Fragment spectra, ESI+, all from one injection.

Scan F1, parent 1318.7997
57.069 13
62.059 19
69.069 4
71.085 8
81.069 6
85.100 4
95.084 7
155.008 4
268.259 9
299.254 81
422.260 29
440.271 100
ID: Small ions: 62.059 C2H8NO+, 57.069 C4H9+. Eluted at 7.0 min.

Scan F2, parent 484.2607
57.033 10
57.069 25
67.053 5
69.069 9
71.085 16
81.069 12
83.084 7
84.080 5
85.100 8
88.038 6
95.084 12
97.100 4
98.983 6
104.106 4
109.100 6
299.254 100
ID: Small ions: 57.069 C4H9+, 57.033 C3H5O+. Eluted at 7.2 min.

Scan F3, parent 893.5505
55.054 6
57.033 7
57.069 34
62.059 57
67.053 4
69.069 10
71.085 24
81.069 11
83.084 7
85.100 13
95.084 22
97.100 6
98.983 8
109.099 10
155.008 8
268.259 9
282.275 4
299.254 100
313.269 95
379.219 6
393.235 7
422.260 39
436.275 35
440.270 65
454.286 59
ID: Small ions: 62.059 C2H8NO+, 57.069 C4H9+, 57.033 C3H5O+, 55.054 C4H7+. Eluted at 7.4 min.

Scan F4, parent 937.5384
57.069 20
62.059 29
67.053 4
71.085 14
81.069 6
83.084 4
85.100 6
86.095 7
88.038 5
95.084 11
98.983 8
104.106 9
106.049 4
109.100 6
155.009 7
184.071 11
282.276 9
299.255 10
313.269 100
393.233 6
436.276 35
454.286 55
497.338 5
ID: Small ions: 62.059 C2H8NO+, 57.069 C4H9+. Eluted at 7.4 min.

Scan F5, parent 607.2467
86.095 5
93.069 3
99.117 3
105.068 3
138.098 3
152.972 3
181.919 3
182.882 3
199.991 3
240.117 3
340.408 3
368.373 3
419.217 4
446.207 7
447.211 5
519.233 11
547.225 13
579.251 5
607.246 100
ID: Losses from the precursor: CO to 579.251, C2H4O2 to 547.225. Small ions: 99.117 C7H15+. Eluted at 7.9 min.

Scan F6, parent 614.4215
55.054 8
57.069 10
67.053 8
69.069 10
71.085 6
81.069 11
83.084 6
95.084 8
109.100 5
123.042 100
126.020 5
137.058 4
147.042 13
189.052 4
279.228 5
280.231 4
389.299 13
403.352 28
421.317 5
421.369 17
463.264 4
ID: Small ions: 57.069 C4H9+, 55.054 C4H7+. Eluted at 8.0 min.

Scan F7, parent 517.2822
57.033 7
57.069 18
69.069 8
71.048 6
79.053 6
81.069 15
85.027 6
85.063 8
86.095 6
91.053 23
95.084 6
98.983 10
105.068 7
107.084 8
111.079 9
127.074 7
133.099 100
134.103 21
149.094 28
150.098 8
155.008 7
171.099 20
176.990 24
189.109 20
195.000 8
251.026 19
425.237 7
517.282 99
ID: Small ions: 57.069 C4H9+, 57.033 C3H5O+. Eluted at 8.3 min.

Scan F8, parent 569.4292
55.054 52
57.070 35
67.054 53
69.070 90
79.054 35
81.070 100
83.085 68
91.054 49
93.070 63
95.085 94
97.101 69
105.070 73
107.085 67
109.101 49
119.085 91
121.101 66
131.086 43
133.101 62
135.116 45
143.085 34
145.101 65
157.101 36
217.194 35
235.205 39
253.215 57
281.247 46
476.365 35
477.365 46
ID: Small ions: 157.101 C12H13+, 145.101 C11H13+, 143.085 C11H11+, 135.116 C10H15+, 133.101 C10H13+, 131.086 C10H11+, 121.101 C9H13+, 119.085 C9H11+, 109.101 C8H13+, 107.085 C8H11+, 105.070 C8H9+, 97.101 C7H13+, 95.085 C7H11+, 93.070 C7H9+, 91.054 C7H7+, 83.085 C6H11+, 81.070 C6H9+, 79.054 C6H7+, 69.070 C5H9+, 67.054 C5H7+, 57.070 C4H9+, 55.054 C4H7+. Tentative formulas, best first: C30H57N4O6+, score 0.14. Eluted at 9.0 min.

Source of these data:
Organism: Mus musculus
Instrument: Q Exactive
Sample: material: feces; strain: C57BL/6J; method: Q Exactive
Dataset: Hyperglycemic Gut Antibiotic Resilience
MassIVE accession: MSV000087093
